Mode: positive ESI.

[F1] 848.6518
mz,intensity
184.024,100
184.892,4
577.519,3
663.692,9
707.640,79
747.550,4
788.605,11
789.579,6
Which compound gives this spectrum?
Best ion formula, uncertain: C50H91NO7P+. It comes off at 3142 s.

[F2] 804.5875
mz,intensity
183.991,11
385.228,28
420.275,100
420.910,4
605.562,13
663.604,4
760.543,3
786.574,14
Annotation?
Ion formula C47H83NO7P+; adduct and structure open. This scan alone may not settle the call. It comes off at 3146 s.

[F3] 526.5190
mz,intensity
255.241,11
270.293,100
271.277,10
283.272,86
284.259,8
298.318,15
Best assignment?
Ion formula C33H68NO3+; adduct and structure open. This scan alone may not settle the call. It comes off at 3157 s.

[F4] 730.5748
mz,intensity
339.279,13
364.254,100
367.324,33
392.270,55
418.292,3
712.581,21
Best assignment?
Best ion formula, uncertain: C41H81NO7P+. It comes off at 3160 s.

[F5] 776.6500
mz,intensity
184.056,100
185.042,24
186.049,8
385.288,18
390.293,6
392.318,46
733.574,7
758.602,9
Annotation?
Best ion formula, uncertain: C44H91NO7P+. This scan alone may not settle the call. It comes off at 3163 s.

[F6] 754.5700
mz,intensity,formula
362.260,4,
363.259,29,
364.236,6,
391.348,3,
392.280,100,C23H38NO4+
393.275,15,C20H42O5P+
394.271,8,C19H41NO5P+
613.561,22,
695.470,6,
736.586,19,
Identity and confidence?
Ion formula C43H81NO7P+; adduct and structure open. This scan alone may not settle the call. Confidence 0.94. It comes off at 3166 s.

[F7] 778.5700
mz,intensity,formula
184.056,6,
387.296,42,
389.328,3,
390.295,7,
392.303,100,
393.335,6,C25H45O3+
418.346,6,C30H44N+
420.313,5,
637.612,14,
735.568,7,C44H80O6P+ loss of HNCO
760.628,18,
Best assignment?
Best ion formula, uncertain: C45H81NO7P+. Likely class: Glycerophospholipids. This scan alone may not settle the call. Confidence 0.87. It comes off at 3170 s.

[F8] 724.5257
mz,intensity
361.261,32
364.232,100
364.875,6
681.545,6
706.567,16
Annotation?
Ion formula C41H75NO7P+; adduct and structure open. This scan alone may not settle the call. It comes off at 3171 s.

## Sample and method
Organism: Homo sapiens
Acquired on: LTQ Orbitrap Velos
Preparation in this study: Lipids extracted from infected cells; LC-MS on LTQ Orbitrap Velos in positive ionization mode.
Time: 36 h post-infection
Treatment: icSARS-CoV delta ORF6 mutant infection
Method: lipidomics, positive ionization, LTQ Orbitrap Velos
Material: cells
Dose: MOI 5
Strain: 2B4
Project: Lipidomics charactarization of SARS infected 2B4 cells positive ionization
